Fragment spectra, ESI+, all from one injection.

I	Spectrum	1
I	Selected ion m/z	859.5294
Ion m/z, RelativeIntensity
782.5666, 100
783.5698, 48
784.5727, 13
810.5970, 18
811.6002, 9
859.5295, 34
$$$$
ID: Ion formula probably C43H81NaO13P+. A better scan would help confirm this. Some main peaks are unassigned, so the spectrum may be mixed.

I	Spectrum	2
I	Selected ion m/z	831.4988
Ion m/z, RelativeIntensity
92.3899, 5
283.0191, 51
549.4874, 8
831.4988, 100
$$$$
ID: Ion C41H77NaO13P+, likely [M+Na]+ of C41H77O13P; structure open. Class: Glycerophospholipids.
Peaks:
m/z 283.0191 C6H13NaO9P+
m/z 549.4874 C35H65O4+
m/z 831.4988 C41H77NaO13P+ precursor

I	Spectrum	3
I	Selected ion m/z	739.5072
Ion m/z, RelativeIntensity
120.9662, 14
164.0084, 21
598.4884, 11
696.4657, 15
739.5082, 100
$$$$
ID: Ion formula probably C39H74NNaO8P+. What was isolated is the M+1 isotope of that ion.
